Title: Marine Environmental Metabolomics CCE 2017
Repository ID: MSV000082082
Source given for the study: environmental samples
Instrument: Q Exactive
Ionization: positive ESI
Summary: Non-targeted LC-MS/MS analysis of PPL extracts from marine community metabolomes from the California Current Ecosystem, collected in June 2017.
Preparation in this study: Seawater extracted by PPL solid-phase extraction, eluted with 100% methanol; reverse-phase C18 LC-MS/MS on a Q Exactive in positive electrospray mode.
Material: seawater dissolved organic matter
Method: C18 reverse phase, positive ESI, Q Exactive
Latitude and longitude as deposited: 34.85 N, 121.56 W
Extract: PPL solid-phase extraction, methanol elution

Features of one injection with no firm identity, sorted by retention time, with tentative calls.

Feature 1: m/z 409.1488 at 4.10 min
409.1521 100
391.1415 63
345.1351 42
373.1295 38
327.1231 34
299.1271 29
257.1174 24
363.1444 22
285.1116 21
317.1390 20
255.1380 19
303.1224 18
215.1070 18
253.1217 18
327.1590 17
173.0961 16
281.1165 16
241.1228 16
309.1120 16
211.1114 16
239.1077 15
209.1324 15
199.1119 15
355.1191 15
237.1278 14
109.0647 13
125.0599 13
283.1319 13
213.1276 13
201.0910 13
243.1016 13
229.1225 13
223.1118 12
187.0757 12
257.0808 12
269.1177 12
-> Mass differences fit CH2O2 to 363.1444. Small ions: 125.0599 C7H9O2+, 109.0647 C7H9O+.

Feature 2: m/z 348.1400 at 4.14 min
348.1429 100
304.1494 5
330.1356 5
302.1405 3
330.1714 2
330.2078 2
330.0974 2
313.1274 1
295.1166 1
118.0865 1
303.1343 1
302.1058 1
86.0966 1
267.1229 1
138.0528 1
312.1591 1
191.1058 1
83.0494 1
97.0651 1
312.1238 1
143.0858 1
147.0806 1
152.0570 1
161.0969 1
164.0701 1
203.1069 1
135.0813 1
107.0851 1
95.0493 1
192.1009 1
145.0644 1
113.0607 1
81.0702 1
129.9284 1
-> Ion formula probably C16H23NNaO6+. Another ion of the same compound would help confirm this.

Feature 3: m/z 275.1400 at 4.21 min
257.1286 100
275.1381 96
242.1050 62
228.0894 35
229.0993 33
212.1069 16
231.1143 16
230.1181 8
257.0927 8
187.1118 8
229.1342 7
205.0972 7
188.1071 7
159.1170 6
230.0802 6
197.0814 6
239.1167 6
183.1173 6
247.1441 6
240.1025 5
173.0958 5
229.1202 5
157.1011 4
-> Ion C15H19N2O3+, likely [M+H]+ of C15H18N2O3; structure open. Estimated probability 0.75.
Peak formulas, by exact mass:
- m/z 157.1011 C12H13+ (C3H6N2O3 lost)
- m/z 159.1170 C12H15+ (C3H4N2O3 lost)
- m/z 173.0958 C12H13O+ (C3H6N2O2 lost)
- m/z 183.1173 C14H15+ (CH4N2O3 lost)
- m/z 187.1118 C13H15O+ (C2H4N2O2 lost)
- m/z 188.1071 C12H14NO+ (C3H5NO2 lost)
- m/z 205.0972 C11H13N2O2+ (C4H6O lost)
- m/z 212.1069 C14H14NO+ (CH5NO2 lost)
- m/z 228.0894 C13H12N2O2+•
- m/z 229.1342 C14H17N2O+ (CH2O2 lost)
- m/z 230.1181 C14H16NO2+ (CH3NO lost)
- m/z 240.1025 C15H14NO2+ (H2O + NH3 lost)
- m/z 242.1050 C14H14N2O2+•
- m/z 247.1441 C14H19N2O2+ (CO lost)
- m/z 257.1286 C15H17N2O2+ (H2O lost)
- m/z 275.1381 C15H19N2O3+ precursor
